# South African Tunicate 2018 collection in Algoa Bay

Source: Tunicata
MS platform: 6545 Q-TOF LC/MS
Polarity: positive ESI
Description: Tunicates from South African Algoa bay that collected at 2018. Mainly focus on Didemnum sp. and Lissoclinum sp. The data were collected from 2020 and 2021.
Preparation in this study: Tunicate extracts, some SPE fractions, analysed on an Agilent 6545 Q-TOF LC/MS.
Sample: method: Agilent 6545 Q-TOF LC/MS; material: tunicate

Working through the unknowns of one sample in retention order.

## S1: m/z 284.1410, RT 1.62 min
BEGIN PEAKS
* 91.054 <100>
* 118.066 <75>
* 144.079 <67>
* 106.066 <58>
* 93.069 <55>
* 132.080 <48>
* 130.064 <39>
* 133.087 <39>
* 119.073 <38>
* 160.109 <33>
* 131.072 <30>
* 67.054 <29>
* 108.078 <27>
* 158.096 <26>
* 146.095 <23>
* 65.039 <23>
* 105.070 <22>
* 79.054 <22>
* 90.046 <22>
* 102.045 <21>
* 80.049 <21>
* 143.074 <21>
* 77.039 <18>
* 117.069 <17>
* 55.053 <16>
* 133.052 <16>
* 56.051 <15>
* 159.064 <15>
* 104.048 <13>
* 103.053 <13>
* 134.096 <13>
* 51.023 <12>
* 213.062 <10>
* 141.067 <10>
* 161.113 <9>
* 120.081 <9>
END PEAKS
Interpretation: [M+H]+ of C15H22ClNO2; best candidate, uncertain: Metolachlor, CCc1cccc(C)c1N(C(=O)CCl)C(C)COC.

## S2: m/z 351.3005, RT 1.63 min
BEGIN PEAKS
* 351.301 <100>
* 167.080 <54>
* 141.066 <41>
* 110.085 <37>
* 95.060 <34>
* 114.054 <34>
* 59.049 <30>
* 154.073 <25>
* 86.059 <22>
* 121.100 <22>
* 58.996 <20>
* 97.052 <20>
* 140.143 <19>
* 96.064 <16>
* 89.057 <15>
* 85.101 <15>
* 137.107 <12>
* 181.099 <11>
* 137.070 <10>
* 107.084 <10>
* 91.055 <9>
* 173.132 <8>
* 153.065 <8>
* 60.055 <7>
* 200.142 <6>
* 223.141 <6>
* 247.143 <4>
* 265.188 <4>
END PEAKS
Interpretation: Low-mass fragments fit 173.132 C13H17+, 141.066 C6H9N2O2+, 140.143 C9H18N+, 137.107 C8H13N2+, 114.054 C5H8NO2+, 95.060 C5H7N2+, 91.055 C7H7+, 86.059 C4H8NO+, 85.101 C6H13+, 59.049 C3H7O+. Commonly read as 91.055 (benzyl or tropylium), though other structures fit.

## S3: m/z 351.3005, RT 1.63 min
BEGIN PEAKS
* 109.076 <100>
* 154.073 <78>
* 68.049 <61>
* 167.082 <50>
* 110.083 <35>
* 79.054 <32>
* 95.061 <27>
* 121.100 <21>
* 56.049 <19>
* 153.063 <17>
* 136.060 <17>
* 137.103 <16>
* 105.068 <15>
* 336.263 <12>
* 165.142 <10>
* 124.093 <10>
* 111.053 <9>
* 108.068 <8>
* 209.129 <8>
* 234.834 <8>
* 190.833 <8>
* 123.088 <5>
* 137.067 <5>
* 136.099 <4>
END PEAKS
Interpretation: Best ion formula, uncertain: C21H39N2O2+.
Peak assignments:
56.049 = C3H6N+
68.049 = C4H6N+
79.054 = C6H7+
109.076 = C6H9N2+
154.073 = C7H10N2O2+•
167.082 = C8H11N2O2+
209.129 = C11H17N2O2+

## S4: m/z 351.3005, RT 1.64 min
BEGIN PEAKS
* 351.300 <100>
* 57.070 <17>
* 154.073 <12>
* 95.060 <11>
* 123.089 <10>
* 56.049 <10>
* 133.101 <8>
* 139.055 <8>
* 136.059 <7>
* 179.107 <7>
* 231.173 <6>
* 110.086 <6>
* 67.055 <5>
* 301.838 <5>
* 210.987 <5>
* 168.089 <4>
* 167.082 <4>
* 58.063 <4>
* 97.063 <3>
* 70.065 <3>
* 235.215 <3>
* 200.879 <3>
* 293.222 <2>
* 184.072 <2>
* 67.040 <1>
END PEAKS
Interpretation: Low-mass fragments fit 139.055 C11H7+, 133.101 C10H13+, 95.060 C5H7N2+, 70.065 C4H8N+, 57.070 C4H9+, 56.049 C3H6N+. Commonly read as 70.065 (proline immonium), though other structures fit. Ranked ion formulas (unconfirmed): C21H39N2O2+ 0.32.

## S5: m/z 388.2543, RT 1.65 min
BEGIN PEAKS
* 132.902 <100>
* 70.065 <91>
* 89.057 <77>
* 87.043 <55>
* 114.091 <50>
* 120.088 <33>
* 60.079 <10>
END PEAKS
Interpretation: Best ion formula, uncertain: C16H38NO9+. Much of the strong signal is not assigned to this ion.

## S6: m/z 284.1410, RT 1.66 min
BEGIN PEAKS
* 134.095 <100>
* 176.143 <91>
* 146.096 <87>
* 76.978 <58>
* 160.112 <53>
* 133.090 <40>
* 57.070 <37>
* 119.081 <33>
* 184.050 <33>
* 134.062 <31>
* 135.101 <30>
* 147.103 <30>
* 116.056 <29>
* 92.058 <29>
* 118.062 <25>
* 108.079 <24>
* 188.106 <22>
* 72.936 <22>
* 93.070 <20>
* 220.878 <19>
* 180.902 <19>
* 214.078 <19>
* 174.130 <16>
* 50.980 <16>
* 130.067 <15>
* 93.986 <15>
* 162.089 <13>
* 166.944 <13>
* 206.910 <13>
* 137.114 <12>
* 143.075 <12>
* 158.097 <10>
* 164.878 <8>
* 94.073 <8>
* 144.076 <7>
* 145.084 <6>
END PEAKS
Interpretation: [M+H]+ of C15H22ClNO2; best candidate, uncertain: Metolachlor, CCc1cccc(C)c1N(C(=O)CCl)C(C)COC.

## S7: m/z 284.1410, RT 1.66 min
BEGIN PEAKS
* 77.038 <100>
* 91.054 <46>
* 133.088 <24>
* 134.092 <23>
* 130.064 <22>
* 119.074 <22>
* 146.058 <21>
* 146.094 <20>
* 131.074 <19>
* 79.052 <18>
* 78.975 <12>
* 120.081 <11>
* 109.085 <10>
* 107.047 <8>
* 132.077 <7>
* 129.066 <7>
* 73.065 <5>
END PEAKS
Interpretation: Likely Metolachlor, CCc1cccc(C)c1N(C(=O)CCl)C(C)COC (C15H22ClNO2, [M+H]+). Likely class: Benzene and substituted derivatives.
Ranked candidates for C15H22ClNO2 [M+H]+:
Metolachlor, CCc1cccc(C)c1N(C(=O)CCl)C(C)COC, p=87%
none of these, p=13%
Peak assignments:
73.065 = C4H9O+ (piece *C(C)COC)
77.038 = C6H5+ phenyl
91.054 = C7H7+ benzyl/tropylium
119.074 = C8H9N+•
120.081 = C8H10N+
130.064 = C9H8N+
131.074 = C9H9N+•

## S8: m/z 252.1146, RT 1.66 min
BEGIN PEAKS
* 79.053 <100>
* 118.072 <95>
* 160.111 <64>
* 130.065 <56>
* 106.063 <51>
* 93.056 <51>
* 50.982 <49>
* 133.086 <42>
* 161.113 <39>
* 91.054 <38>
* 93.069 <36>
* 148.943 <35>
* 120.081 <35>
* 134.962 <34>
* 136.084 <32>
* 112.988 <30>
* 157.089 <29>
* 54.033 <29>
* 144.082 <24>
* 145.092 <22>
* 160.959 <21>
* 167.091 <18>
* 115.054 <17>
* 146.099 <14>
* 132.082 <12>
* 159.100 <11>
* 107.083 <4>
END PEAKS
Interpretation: Best ion formula, uncertain: C13H19NO2P+. A better scan would help confirm this. Much of the strong signal is not assigned to this ion.

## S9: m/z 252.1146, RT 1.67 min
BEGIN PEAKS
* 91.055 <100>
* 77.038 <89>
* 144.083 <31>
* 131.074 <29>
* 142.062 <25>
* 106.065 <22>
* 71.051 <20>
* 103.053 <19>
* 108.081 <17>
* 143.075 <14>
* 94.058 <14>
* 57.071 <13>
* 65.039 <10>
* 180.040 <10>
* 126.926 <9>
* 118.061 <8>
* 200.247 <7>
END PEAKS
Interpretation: Best ion formula, uncertain: C13H19NO2P+. A better scan would help confirm this.

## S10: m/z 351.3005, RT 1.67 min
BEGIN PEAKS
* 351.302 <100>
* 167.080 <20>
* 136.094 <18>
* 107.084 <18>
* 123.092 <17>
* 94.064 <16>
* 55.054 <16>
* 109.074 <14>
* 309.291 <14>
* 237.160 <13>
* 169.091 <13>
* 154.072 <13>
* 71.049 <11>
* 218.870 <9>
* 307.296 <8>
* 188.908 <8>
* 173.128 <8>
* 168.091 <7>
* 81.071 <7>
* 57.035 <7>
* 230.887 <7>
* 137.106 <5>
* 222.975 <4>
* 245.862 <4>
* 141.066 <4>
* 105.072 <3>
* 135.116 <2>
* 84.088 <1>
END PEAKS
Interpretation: Losses from the precursor: C2H2O to 309.291. Low-mass fragments fit 141.066 C6H9N2O2+, 135.116 C10H15+, 123.092 C7H11N2+, 71.049 C4H7O+, 55.054 C4H7+.

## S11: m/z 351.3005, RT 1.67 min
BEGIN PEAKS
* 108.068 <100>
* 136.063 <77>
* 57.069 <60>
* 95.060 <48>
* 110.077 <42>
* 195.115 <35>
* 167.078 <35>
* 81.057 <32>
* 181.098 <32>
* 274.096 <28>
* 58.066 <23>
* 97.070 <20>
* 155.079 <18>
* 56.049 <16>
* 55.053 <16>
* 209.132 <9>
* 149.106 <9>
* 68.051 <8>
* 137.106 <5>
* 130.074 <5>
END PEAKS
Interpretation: Low-mass fragments fit 95.060 C5H7N2+, 56.049 C3H6N+.

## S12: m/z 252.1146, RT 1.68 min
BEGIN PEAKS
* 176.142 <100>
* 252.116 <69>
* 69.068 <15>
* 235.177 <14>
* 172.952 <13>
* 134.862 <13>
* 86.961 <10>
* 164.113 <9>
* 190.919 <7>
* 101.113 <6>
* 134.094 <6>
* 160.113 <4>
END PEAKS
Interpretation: The ion is C14H19ClNO+. Possibly formed in the source.

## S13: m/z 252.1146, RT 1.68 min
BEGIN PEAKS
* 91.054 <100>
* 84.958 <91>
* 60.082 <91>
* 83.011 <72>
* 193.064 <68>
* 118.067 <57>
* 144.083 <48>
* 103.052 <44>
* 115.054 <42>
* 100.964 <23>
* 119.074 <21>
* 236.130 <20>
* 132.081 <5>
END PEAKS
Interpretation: Best ion formula, uncertain: C13H19NO2P+. A better scan would help confirm this. Much of the strong signal is not assigned to this ion.

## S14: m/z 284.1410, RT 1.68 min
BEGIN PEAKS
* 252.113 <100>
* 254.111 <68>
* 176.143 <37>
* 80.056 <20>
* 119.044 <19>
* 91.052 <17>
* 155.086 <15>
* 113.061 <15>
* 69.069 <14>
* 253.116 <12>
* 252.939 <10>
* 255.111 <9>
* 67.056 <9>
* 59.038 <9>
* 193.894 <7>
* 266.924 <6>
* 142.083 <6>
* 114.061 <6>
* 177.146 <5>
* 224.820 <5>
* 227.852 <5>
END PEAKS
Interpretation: The ion is C15H23ClNO2+. A better scan would help confirm this.

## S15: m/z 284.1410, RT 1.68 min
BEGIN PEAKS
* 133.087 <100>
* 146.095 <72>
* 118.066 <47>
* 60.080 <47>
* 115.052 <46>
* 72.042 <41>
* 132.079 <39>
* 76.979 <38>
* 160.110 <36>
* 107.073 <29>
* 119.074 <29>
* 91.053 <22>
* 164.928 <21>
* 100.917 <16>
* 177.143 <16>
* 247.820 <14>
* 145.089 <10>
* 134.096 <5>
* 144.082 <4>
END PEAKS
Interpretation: The ion is C15H23ClNO2+.

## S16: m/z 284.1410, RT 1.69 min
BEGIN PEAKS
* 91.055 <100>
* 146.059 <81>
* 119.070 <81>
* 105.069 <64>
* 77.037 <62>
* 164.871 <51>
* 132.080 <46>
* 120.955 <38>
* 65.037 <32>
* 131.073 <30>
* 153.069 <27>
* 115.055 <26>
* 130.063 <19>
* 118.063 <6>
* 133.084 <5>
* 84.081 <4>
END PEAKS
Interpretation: Best structure, with high confidence: Metolachlor, CCc1cccc(C)c1N(C(=O)CCl)C(C)COC (C15H22ClNO2, [M+H]+).
